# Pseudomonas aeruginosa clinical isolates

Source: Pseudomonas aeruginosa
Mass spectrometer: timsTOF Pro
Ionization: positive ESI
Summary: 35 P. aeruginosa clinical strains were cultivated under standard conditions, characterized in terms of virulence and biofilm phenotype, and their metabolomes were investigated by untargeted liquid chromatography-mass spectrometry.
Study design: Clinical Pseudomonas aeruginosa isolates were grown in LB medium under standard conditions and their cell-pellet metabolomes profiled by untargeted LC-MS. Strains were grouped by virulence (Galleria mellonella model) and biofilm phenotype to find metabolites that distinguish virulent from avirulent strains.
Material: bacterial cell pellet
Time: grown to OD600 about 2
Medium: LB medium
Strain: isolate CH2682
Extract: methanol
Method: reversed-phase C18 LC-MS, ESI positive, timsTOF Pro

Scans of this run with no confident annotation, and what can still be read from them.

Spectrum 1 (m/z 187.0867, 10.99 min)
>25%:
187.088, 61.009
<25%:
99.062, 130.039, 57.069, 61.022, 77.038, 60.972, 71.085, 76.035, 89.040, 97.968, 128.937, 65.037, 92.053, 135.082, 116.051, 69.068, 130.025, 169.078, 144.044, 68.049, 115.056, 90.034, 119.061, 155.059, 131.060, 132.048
Tentative composition C11H11N2O+.

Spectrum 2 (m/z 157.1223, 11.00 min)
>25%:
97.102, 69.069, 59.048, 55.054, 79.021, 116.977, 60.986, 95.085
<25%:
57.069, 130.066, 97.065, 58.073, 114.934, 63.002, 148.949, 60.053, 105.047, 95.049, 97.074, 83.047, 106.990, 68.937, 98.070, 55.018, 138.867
Ion formula C9H17O2+; adduct and structure open. This ion alone may not settle the call.

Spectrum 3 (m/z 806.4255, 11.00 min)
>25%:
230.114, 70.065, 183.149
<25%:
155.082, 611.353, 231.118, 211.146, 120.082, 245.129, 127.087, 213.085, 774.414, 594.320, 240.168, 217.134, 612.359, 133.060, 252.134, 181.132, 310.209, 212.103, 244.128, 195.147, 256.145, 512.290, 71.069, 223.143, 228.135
Tentative composition C45H56N7O7+. This scan alone may not settle the call. Estimated probability 0.78.
Peaks: 512.290 C32H38N3O3+ | 310.209 C11H28N5O5+ | 256.145 C15H18N3O+ | 245.129 C14H17N2O2+ | 230.114 C9H16N3O4+ | 217.134 C13H17N2O+ | 212.103 C9H14N3O3+ | 183.149 C10H19N2O+ | 155.082 C7H11N2O2+ | 127.087 C6H11N2O+ | 120.082 C8H10N+ | 70.065 C4H8N+

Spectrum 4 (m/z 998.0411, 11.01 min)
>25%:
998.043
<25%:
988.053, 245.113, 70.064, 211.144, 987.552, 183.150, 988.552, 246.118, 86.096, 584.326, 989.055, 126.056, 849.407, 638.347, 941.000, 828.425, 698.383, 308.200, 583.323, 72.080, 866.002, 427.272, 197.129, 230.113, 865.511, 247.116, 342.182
Mass differences fit C5H8O4 to 866.002. By mass alone: 126.056 C6H8NO2+, 86.096 C5H12N+.

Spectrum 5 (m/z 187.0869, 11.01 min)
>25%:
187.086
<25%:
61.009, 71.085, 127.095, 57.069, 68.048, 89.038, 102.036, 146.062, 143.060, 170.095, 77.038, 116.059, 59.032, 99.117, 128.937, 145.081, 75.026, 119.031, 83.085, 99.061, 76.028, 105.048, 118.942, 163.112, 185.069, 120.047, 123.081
Tentative composition C11H11N2O+. This scan alone may not settle the call.

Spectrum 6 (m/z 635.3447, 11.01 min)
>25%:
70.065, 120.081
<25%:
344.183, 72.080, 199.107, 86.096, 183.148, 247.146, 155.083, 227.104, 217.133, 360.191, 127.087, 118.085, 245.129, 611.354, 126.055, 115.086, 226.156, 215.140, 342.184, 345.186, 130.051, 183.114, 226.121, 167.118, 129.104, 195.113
By mass alone: 167.118 C9H15N2O+, 127.087 C6H11N2O+, 120.081 C8H10N+, 115.086 C5H11N2O+, 86.096 C5H12N+, 70.065 C4H8N+.

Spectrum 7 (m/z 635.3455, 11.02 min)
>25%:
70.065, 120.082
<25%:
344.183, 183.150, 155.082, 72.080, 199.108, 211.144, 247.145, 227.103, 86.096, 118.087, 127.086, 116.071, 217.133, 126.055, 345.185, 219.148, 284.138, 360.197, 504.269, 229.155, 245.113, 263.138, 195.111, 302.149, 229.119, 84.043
By mass alone: 155.082 C7H11N2O2+, 127.086 C6H11N2O+, 126.055 C6H8NO2+, 70.065 C4H8N+.

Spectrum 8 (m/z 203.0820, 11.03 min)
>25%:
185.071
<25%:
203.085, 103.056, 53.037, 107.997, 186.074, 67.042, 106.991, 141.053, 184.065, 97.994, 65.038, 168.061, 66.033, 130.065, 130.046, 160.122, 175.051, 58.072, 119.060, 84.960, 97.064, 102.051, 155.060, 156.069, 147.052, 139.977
Likely Vasicinone, O=c1c2ccccc2nc2n1CCC2O (C11H10N2O2, [M+H]+). This scan alone may not settle the call. Estimated probability 0.83.
Structure candidates for C11H10N2O2 [M+H]+, most likely first: Vasicinone, O=c1c2ccccc2nc2n1CCC2O 83% | none of these 17%
Peaks: 185.071 C11H9N2O+ (H2O lost) | 175.051 C9H7N2O2+ (C2H4 lost) | 130.065 C9H8N+ (C2H3NO2 lost) | 66.033 C4H4N+ (C7H7NO2 lost) | 65.038 C5H5+ (C6H6N2O2 lost)

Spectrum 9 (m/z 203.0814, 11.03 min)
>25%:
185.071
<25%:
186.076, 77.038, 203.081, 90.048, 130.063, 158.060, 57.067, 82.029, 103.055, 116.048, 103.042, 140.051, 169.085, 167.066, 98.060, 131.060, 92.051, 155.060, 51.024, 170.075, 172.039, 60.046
Tentatively Vasicinone, O=c1c2ccccc2nc2n1CCC2O (C11H10N2O2, [M+H]+). Estimated probability 0.63.
Structure candidates for C11H10N2O2 [M+H]+, most likely first: Vasicinone, O=c1c2ccccc2nc2n1CCC2O 63% | none of these 37%
Peaks: 203.081 C11H11N2O2+ precursor | 185.071 C11H9N2O+ (H2O lost) | 158.060 C10H8NO+ (CH3NO lost) | 155.060 C10H7N2+ (CH4O2 lost) | 131.060 C8H7N2+ (C3H4O2 lost) | 103.055 C8H7+ (C3H4N2O2 lost) | 98.060 C5H8NO+ (C6H3NO lost) | 82.029 C4H4NO+ (C7H7NO lost) | 77.038 C6H5+ (C5H6N2O2 lost) | 51.024 C4H3+ (C7H8N2O2 lost)

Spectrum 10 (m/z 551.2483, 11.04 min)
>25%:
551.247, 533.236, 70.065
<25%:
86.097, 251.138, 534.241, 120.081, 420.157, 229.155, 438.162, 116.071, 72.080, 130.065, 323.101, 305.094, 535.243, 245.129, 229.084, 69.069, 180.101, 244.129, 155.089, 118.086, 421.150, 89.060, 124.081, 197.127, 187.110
Ranked ion formulas (unconfirmed): C27H36N4NaO7+ 0.11. By mass alone: 130.065 C9H8N+, 120.081 C8H10N+, 89.060 C4H9O2+, 86.097 C5H12N+, 70.065 C4H8N+, 69.069 C5H9+.

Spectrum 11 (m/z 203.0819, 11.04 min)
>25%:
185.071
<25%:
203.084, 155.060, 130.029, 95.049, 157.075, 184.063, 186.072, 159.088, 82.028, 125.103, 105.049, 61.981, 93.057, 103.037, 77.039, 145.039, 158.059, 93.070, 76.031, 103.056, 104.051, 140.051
Tentatively Vasicinone, O=c1c2ccccc2nc2n1CCC2O (C11H10N2O2, [M+H]+). Likely class: Diazanaphthalenes. Estimated probability 0.63.
Structure candidates for C11H10N2O2 [M+H]+, most likely first: Vasicinone, O=c1c2ccccc2nc2n1CCC2O 63% | none of these 37%
Peaks: 203.084 C11H11N2O2+ precursor | 185.071 C11H9N2O+ (H2O lost) | 155.060 C10H7N2+ (CH4O2 lost) | 95.049 C6H7O+ (C5H4N2O lost) | 93.070 C7H9+ (C4H2N2O2 lost) | 77.039 C6H5+ (C5H6N2O2 lost)

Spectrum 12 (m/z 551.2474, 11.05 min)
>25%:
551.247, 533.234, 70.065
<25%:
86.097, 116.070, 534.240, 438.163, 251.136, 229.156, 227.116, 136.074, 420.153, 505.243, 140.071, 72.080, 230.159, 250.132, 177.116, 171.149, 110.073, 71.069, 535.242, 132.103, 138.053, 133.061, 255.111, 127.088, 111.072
Mass differences fit CH2O2 to 505.243. By mass alone: 140.071 C7H10NO2+, 116.070 C5H10NO2+, 86.097 C5H12N+, 70.065 C4H8N+.

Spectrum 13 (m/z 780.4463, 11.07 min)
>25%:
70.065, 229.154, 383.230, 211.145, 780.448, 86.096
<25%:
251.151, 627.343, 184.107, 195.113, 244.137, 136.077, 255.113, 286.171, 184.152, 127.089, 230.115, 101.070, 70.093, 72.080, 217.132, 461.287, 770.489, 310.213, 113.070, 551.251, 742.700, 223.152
By mass alone: 86.096 C5H12N+, 72.080 C4H10N+, 70.065 C4H8N+.

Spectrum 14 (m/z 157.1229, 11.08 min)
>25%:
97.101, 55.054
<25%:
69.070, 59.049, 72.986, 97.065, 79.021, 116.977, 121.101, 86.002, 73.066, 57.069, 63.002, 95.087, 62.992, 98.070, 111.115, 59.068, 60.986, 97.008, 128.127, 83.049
Likely formula C9H16O2 ([M+H]+, ion C9H17O2+). Likely class: Lactones. Estimated probability 0.89.
Peaks: 121.101 C9H13+ (2 H2O lost) | 97.101 C7H13+ (C2H4O2 lost) | 97.065 C6H9O+ (C3H8O lost) | 69.070 C5H9+ (C4H8O2 lost) | 59.049 C3H7O+ (C6H10O lost) | 57.069 C4H9+ (C5H8O2 lost) | 55.054 C4H7+ (C5H10O2 lost)

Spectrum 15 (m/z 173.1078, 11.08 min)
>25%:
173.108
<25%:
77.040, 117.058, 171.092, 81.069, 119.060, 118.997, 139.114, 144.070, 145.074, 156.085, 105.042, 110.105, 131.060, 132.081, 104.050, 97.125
Ion formula C11H13N2+; adduct and structure open. This scan alone may not settle the call. Estimated probability 0.91.
Peaks: 173.108 C11H13N2+ precursor | 132.081 C9H10N+ (C2H3N lost) | 131.060 C8H7N2+ (C3H6 lost) | 119.060 C7H7N2+ (C4H6 lost) | 117.058 C8H7N+• | 104.050 C7H6N+ (C4H7N lost) | 81.069 C6H9+ (C5H4N2 lost) | 77.040 C6H5+ (C5H8N2 lost)

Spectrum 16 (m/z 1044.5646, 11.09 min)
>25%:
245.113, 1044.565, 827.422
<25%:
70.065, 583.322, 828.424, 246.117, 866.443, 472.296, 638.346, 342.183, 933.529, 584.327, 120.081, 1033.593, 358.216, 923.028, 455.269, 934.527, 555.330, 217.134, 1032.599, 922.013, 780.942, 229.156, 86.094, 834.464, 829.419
By mass alone: 120.081 C8H10N+, 70.065 C4H8N+.

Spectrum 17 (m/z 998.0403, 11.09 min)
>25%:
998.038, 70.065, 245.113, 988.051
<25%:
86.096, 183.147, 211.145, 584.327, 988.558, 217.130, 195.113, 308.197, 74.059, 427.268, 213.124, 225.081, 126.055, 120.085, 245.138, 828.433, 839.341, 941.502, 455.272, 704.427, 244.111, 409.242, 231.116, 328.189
By mass alone: 126.055 C6H8NO2+, 86.096 C5H12N+, 70.065 C4H8N+.

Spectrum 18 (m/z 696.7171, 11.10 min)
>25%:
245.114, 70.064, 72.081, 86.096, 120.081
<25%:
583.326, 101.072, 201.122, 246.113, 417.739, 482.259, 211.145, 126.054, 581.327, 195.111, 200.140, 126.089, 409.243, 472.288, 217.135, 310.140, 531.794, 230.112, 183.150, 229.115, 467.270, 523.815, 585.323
By mass alone: 120.081 C8H10N+, 86.096 C5H12N+, 72.081 C4H10N+.

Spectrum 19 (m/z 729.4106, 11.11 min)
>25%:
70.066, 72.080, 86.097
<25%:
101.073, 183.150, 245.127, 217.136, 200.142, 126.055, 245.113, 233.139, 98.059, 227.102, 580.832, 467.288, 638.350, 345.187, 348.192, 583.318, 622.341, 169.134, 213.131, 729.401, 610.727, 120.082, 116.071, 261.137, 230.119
By mass alone: 169.134 C9H17N2O+, 126.055 C6H8NO2+, 116.071 C5H10NO2+, 86.097 C5H12N+, 70.066 C4H8N+.
